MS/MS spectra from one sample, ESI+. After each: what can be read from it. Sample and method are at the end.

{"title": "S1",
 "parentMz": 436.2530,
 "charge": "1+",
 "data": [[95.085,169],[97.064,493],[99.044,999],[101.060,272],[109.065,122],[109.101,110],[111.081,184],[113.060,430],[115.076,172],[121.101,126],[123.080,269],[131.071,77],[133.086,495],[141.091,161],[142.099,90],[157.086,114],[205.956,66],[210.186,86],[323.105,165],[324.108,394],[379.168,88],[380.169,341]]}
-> Low-mass fragments fit 157.086 C8H13O3+, 133.086 C6H13O3+, 131.071 C6H11O3+, 121.101 C9H13+, 115.076 C6H11O2+, 111.081 C7H11O+, 109.101 C8H13+, 109.065 C7H9O+, 101.060 C5H9O2+, 95.085 C7H11+. Formula: undetermined. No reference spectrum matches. Elutes at 3.1 min.

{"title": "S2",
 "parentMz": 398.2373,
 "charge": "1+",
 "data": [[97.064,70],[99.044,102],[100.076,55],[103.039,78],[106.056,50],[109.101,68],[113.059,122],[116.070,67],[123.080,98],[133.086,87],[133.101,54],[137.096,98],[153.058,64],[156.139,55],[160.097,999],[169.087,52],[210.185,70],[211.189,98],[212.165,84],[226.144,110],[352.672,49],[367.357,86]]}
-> Low-mass fragments fit 169.087 C9H13O3+, 160.097 C7H14NO3+, 137.096 C9H13O+, 133.101 C10H13+, 116.070 C5H10NO2+, 109.101 C8H13+, 103.039 C4H7O3+, 100.076 C5H10NO+. Formula: undetermined. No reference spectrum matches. Elutes at 3.1 min.

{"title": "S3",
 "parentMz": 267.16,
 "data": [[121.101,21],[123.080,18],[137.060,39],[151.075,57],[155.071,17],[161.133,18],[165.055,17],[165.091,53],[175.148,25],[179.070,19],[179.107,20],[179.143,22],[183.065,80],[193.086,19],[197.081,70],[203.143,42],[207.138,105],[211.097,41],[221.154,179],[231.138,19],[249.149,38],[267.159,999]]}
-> Low-mass fragments fit 161.133 C12H17+, 155.071 C8H11O3+, 123.080 C8H11O+, 121.101 C9H13+. Formula: undetermined. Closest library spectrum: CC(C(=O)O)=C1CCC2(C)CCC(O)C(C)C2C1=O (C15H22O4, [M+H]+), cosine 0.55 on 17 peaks; too weak to name it. Elutes at 2.9 min.

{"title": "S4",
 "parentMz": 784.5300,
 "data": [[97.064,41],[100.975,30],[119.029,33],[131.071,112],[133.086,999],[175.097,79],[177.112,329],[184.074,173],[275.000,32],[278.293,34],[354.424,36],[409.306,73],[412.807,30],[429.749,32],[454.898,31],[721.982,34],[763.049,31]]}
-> Low-mass fragments fit 133.086 C6H13O3+, 131.071 C6H11O3+. Formula: undetermined. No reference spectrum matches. Elutes at 3.6 min.

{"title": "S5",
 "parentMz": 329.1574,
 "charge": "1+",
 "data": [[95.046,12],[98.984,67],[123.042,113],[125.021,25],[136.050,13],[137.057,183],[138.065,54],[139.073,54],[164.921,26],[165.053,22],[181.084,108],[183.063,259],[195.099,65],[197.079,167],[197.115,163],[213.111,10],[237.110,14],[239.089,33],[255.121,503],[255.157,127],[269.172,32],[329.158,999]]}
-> Formula: undetermined. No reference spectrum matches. Elutes at 3.8 min.

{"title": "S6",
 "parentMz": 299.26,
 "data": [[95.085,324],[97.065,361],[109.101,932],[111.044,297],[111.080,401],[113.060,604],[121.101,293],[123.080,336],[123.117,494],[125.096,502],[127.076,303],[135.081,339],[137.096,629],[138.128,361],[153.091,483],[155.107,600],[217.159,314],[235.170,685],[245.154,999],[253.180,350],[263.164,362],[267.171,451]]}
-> Low-mass fragments fit 155.107 C9H15O2+, 127.076 C7H11O2+, 125.096 C8H13O+, 123.117 C9H15+, 113.060 C6H9O2+, 111.080 C7H11O+, 109.101 C8H13+, 95.085 C7H11+. Formula: undetermined. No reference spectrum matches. Elutes at 3.3 min.

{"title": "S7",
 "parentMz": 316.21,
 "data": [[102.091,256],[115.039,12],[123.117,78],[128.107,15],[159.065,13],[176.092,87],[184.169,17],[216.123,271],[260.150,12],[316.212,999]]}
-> Low-mass fragments fit 128.107 C7H14NO+, 123.117 C9H15+, 102.091 C5H12NO+. Formula: undetermined. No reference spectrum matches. Elutes at 3.6 min.

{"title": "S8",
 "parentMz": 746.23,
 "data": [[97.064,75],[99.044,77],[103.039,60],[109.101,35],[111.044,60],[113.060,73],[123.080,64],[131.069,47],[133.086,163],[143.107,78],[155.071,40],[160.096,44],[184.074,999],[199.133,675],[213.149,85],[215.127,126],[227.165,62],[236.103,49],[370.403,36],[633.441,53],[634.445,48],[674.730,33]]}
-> Low-mass fragments fit 143.107 C8H15O2+, 133.086 C6H13O3+, 123.080 C8H11O+, 113.060 C6H9O2+, 103.039 C4H7O3+. Formula: undetermined. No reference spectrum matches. Elutes at 3.5 min.

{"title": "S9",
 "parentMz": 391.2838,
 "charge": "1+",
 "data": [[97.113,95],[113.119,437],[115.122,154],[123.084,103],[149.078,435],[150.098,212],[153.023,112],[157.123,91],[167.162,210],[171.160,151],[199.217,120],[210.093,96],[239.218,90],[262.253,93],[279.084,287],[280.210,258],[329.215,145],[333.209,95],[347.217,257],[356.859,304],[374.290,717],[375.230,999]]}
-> Low-mass fragments fit 171.160 C8H19N4+, 157.123 C9H17O2+, 115.122 C6H15N2+. Formula: undetermined. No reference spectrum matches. Elutes at 1.6 min.

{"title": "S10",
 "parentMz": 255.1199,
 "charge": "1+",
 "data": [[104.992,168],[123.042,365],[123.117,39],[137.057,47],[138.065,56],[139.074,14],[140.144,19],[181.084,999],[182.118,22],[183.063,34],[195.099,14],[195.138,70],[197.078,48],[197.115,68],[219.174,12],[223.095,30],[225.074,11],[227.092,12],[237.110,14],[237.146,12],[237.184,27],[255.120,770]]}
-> Formula: undetermined. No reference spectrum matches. Elutes at 3.9 min.

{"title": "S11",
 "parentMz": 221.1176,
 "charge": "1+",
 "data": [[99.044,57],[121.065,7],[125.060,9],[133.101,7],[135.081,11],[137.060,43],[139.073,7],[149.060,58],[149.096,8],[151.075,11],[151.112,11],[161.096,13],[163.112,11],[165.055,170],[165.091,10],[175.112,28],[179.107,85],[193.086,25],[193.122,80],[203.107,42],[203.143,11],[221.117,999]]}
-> Low-mass fragments fit 165.091 C10H13O2+, 163.112 C11H15O+, 151.112 C10H15O+, 135.081 C9H11O+, 125.060 C7H9O2+. Formula: undetermined. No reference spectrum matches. Elutes at 3.8 min.

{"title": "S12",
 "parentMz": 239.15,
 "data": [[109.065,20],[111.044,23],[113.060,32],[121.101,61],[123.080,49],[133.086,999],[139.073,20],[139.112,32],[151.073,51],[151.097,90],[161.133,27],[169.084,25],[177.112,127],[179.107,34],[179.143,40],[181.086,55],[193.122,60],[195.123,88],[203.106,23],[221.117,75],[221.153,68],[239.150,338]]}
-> Low-mass fragments fit 133.086 C6H13O3+, 121.101 C9H13+. Formula: undetermined. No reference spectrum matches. Elutes at 3.4 min.

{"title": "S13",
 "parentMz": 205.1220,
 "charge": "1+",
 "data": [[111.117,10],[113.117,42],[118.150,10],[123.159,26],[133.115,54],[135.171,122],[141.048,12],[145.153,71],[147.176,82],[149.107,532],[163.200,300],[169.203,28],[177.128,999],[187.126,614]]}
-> Low-mass fragments fit 149.107 C9H13N2+. Formula: undetermined. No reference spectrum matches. Elutes at 2.9 min.

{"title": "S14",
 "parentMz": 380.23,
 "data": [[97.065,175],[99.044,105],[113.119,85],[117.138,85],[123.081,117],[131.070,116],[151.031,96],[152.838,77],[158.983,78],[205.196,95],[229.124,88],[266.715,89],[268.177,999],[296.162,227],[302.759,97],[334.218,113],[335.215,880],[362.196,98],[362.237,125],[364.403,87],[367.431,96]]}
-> Low-mass fragments fit 131.070 C6H11O3+, 99.044 C5H7O2+, 97.065 C6H9O+. Formula: undetermined. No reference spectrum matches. Elutes at 3.4 min.

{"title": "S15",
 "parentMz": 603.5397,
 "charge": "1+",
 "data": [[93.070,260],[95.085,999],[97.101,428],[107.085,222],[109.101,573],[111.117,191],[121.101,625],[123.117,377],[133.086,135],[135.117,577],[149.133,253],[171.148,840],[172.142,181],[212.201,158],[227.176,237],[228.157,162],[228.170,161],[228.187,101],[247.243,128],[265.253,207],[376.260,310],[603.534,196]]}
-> Low-mass fragments fit 149.133 C11H17+, 135.117 C10H15+, 133.086 C6H13O3+, 123.117 C9H15+, 121.101 C9H13+, 111.117 C8H15+, 109.101 C8H13+, 107.085 C8H11+, 97.101 C7H13+, 95.085 C7H11+, 93.070 C7H9+. Formula: undetermined. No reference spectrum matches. Elutes at 3.7 min.

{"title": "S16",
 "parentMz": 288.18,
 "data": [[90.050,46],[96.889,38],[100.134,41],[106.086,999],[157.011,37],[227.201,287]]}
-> Low-mass fragments fit 106.086 C4H12NO2+. Formula: undetermined. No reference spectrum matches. Elutes at 0.9 min.

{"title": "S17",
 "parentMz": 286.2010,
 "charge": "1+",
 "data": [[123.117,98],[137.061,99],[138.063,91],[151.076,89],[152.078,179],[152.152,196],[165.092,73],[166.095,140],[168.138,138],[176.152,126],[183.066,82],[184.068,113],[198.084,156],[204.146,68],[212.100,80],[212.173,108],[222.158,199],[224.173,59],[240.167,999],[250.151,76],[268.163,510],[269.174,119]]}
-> Low-mass fragments fit 123.117 C9H15+. Formula: undetermined. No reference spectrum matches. Elutes at 2.8 min.

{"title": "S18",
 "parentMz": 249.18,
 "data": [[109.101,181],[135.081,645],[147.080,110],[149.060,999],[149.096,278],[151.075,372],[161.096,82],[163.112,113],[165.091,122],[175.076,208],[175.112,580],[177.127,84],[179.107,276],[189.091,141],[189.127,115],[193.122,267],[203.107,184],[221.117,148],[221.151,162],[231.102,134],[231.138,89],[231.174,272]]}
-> Formula: undetermined. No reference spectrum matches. Elutes at 3.6 min.

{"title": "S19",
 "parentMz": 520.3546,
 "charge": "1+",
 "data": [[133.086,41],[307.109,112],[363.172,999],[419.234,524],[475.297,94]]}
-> Formula: undetermined. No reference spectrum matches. Elutes at 2.9 min.

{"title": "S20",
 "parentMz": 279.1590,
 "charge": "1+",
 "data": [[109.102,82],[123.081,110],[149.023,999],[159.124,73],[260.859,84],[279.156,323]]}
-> Low-mass fragments fit 159.124 C6H15N4O+, 123.081 C8H11O+, 109.102 C8H13+. Formula: undetermined. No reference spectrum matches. Elutes at 1.3 min.

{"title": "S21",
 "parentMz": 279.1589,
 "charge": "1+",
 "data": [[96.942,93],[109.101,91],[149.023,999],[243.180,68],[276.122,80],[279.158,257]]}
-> Low-mass fragments fit 109.101 C8H13+. Formula: undetermined. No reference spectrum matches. Elutes at 2.3 min.

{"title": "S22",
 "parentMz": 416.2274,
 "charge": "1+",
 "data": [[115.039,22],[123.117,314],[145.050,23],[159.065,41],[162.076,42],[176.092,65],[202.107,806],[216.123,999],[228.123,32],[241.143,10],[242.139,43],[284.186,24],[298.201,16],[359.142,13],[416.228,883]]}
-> Low-mass fragments fit 123.117 C9H15+. Formula: undetermined. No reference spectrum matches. Elutes at 2.8 min.

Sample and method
Source: Homo sapiens
MS platform: LTQ Orbitrap Velos
Preparation in this study: MPLEx chloroform/methanol extraction, lipid (organic) phase analysed by LC-MS/MS on LTQ Orbitrap Velos, HSS T3 column, positive mode.
Extract: MPLEx chloroform phase (lipids)
Method: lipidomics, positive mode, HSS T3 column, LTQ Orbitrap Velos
Time: 48 h
Treatment: icMERS-CoV infection
Material: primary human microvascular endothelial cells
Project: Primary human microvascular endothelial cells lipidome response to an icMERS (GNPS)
